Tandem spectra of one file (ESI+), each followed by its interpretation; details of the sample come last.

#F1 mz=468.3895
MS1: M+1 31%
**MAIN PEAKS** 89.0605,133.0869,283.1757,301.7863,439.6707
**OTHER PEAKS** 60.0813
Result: Ion C24H54NO7+, likely [M+NH4]+ of C24H50O7; structure open. Likely class: Organooxygen compounds. Confidence 0.86. Retention time: 1.6 min. Collision energy 40.
Structure candidates for C24H50O7 [M+NH4]+, most likely first: Hexaethylene glycol monododecyl ether, CCCCCCCCCCCCOCCOCCOCCOCCOCCOCCO, p=0.09; CCCCCCCCCCC(C)OCCOCCOCCOCCOCCOCCO (in silico), p=0.05; CCCCCCCC(CCCC)OCCOCCOCCOCCOCCOCCO, p=0.04; other, p=0.82

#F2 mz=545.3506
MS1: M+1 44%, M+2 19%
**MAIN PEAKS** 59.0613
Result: Tentative composition C31H50N2O4P+. Another ion of the same compound would help confirm this. Confidence 0.57. Retention time: 1.6 min. Collision energy 40.
Peak formulas, by exact mass: m/z 59.0613 C2H7N2+

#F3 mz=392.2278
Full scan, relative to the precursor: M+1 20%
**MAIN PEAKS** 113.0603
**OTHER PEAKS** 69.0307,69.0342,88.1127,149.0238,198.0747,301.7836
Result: Tentatively C=C(C)C(=O)OCCOCCOCCOCCOCCOC(=O)C(=C)C or a related isomer (C18H30O8, [M+NH4]+). Confidence 0.52. Retention time: 1.6 min. Collision energy 40.
Peak formulas, by exact mass: m/z 149.0238 C8H5O3+; m/z 113.0603 C6H9O2+; m/z 69.0342 C4H5O+
Structure candidates for C18H30O8 [M+NH4]+, most likely first: C=C(C)C(=O)OCCOCCOCCOCCOCCOC(=O)C(=C)C, p=0.36; other, p=0.64

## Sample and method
Organism: Homo sapiens; Rickettsia parkeri
Mass spectrometer: Thermo Q Exactive HF hybrid Orbitrap
Study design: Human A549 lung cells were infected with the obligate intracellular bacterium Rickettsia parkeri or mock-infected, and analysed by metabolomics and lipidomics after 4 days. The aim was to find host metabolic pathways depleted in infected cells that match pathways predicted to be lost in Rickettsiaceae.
Material: A549 cells
Treatment: Rickettsia parkeri infection
Time: 4 days
Strain: A549
Title: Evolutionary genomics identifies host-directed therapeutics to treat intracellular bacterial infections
